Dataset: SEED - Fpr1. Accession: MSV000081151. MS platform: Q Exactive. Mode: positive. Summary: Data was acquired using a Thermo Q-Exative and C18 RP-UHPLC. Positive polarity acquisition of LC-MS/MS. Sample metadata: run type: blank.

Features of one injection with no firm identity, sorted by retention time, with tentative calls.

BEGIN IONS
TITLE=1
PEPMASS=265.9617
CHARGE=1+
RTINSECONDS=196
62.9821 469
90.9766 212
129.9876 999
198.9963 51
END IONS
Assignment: Reads as inorganic or metal-containing ion.

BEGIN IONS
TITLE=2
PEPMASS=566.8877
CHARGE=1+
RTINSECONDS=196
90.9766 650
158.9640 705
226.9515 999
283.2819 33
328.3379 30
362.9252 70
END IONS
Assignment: Reads as inorganic or metal-containing ion.

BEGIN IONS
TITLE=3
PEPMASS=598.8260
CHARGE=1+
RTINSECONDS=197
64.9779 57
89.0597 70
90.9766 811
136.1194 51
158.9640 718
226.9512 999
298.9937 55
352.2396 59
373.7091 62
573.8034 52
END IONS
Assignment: Reads as inorganic or metal-containing ion.

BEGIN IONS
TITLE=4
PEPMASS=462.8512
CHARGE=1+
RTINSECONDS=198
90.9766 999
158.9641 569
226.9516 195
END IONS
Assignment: Probably not a sample metabolite as such: salt cluster ion, C4H8O10Cl2Na6K+.

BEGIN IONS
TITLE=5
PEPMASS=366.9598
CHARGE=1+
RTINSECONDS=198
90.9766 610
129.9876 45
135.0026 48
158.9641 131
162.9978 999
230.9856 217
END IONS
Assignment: Reads as inorganic or metal-containing ion.

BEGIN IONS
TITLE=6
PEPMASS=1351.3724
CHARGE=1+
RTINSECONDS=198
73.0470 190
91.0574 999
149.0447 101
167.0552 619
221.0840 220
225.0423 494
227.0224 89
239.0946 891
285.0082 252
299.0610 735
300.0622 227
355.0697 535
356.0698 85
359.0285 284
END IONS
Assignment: Reads as siloxane background ion.

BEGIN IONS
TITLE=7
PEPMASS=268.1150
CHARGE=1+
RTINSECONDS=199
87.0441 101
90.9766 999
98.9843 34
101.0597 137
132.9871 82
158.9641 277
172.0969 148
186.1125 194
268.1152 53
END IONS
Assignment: Not annotated.

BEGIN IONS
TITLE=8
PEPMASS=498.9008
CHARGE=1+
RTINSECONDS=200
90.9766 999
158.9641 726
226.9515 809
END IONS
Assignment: Probably not a sample metabolite as such: salt cluster ion, C7H3O10F6Na6+.

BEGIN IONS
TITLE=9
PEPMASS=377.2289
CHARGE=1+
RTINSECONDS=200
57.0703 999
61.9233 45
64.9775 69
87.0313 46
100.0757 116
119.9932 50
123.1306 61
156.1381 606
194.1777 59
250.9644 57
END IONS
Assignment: Ranked ion formulas (unconfirmed): C17H33N2O7+, score 0.22.

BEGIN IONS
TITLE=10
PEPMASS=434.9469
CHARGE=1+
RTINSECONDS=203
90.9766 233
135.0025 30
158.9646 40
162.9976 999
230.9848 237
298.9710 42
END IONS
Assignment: Reads as inorganic or metal-containing ion.

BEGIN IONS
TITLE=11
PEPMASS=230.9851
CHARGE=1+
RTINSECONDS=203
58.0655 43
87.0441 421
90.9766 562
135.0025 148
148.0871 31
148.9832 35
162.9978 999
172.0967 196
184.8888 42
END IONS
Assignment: Not annotated.

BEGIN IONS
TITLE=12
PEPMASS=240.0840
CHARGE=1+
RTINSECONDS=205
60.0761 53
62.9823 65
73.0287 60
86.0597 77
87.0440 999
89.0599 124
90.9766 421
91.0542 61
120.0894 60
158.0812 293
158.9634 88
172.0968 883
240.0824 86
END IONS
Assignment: C9H15NNaO5+; most likely C9H15NO5 as [M+Na]+. No structure assigned. This ion alone may not settle the call.
Peak assignments: 73.0287 C3H5O2+ | 86.0597 C4H8NO+ | 87.0440 C4H7O2+ | 89.0599 C4H9O2+ | 91.0542 C7H7+ | 158.0812 C7H12NO3+ (loss of C2H3NaO2) | 172.0968 C8H14NO3+ (loss of CHNaO2) | 240.0824 C9H15NNaO5+ precursor

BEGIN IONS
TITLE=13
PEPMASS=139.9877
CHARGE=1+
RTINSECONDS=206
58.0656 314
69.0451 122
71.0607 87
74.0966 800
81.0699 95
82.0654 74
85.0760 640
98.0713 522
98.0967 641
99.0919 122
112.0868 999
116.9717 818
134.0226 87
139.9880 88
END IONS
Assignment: Unknown.

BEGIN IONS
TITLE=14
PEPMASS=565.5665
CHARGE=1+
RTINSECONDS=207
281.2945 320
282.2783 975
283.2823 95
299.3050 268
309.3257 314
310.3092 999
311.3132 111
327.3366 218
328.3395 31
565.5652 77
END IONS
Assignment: C36H73N2O2+; most likely C36H72N2O2 as [M+H]+. No structure assigned. Likely class: Fatty Acyls.
Chance of each structure for C36H72N2O2 [M+H]+: N-[2-(hexadecanoylamino)ethyl]octadecanamide, CCCCCCCCCCCCCCCCCC(=O)NCCNC(=O)CCCCCCCCCCCCCCC (0.54) | none of these (0.46)
Peak assignments: 281.2945 C18H37N2+ | 282.2783 C18H36NO+ | 299.3050 C18H39N2O+ | 309.3257 C20H41N2+ | 327.3366 C20H43N2O+ | 565.5652 C36H73N2O2+ precursor

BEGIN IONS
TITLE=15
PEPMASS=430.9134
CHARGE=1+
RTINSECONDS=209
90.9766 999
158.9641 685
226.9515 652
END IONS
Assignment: Probably not a sample metabolite as such: salt cluster ion, C6H6O12Na7+.

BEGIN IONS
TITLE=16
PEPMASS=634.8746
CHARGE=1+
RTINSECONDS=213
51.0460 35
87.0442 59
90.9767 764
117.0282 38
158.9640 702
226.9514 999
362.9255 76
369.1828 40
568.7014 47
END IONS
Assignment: Reads as inorganic or metal-containing ion.

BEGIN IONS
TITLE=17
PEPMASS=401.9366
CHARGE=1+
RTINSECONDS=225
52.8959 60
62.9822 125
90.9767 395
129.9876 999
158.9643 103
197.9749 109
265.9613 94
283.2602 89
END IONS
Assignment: Reads as inorganic or metal-containing ion.

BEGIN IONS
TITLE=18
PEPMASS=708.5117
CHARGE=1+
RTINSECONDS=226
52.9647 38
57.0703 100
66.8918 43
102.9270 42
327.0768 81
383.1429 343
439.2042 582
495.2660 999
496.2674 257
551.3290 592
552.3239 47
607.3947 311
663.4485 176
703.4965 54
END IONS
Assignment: Ranked ion formulas (unconfirmed): C44H71NO4P+, score 0.15.

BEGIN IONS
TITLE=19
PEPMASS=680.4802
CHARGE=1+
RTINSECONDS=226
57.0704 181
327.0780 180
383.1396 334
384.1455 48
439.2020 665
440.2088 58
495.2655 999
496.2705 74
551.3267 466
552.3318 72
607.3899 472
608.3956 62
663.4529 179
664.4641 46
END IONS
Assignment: [M+NH4]+ of C42H63O4P, probably Tris(2,4-di-tert-butylphenyl)phosphate, CC(C)(C)c1ccc(OP(=O)(Oc2ccc(C(C)(C)C)cc2C(C)(C)C)Oc2ccc(C(C)(C)C)cc2C(C)(C)C)c(C(C)(C)C)c1. Likely class: Organic phosphoric acids and derivatives.
Chance of each structure for C42H63O4P [M+NH4]+: Tris(2,4-di-tert-butylphenyl)phosphate, CC(C)(C)c1ccc(OP(=O)(Oc2ccc(C(C)(C)C)cc2C(C)(C)C)Oc2ccc(C(C)(C)C)cc2C(C)(C)C)c(C(C)(C)C)c1 (0.86) | none of these (0.14)
Peak assignments: 57.0704 C4H9+ (*C(C)(C)C) | 327.0780 C18H16O4P+ | 495.2655 C30H40O4P+ | 607.3899 C38H56O4P+ (loss of C4H11N) | 663.4529 C42H64O4P+ (loss of NH3)

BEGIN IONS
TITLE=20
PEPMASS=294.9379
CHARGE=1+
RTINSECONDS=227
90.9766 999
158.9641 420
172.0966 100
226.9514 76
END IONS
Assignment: Reads as inorganic or metal-containing ion.

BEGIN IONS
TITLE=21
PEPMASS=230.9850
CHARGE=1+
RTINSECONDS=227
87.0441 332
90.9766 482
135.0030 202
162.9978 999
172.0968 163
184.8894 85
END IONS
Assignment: Not annotated.

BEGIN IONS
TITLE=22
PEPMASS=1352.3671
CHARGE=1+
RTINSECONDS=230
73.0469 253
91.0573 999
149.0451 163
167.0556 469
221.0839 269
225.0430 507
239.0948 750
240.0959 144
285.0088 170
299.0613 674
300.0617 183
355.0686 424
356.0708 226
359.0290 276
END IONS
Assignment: Reads as siloxane background ion.

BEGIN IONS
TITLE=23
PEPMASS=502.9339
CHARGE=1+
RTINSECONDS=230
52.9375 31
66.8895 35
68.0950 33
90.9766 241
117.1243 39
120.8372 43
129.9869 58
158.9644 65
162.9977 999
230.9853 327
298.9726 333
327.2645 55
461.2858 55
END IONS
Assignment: Reads as inorganic or metal-containing ion.

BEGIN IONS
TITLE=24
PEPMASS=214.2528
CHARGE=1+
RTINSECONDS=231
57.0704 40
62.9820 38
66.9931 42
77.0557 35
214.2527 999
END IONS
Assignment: Tentative composition C14H32N+.

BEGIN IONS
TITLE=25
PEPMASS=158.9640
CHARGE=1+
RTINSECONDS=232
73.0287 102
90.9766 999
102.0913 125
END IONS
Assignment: Reads as inorganic or metal-containing ion.

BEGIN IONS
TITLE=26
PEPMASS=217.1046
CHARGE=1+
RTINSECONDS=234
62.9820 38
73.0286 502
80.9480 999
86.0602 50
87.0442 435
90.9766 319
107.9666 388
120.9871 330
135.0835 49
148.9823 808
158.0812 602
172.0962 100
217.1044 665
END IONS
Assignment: No confident match or formula.

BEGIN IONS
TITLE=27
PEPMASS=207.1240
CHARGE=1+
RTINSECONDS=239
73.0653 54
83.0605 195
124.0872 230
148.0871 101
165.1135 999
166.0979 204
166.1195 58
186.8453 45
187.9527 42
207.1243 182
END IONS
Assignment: C10H15N4O+; most likely C10H14N4O as [M+H]+. No structure assigned.
Peak assignments: 73.0653 C4H9O+ | 83.0605 C4H7N2+ | 124.0872 C6H10N3+ (loss of C4H5NO) | 148.0871 C8H10N3+ (loss of C2H5NO) | 165.1135 C8H13N4+ (loss of C2H2O) | 166.0979 C8H12N3O+ (loss of C2H3N) | 207.1243 C10H15N4O+ precursor

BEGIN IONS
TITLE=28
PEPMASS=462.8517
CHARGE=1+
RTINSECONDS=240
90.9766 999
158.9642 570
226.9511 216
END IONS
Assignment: Probably not a sample metabolite as such: salt cluster ion, C4H8O10Cl2Na6K+.

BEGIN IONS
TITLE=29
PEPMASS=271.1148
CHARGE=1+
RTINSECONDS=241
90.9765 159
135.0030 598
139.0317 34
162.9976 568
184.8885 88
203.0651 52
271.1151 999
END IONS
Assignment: Tentative composition C11H20NaO6+. This ion alone may not settle the call.
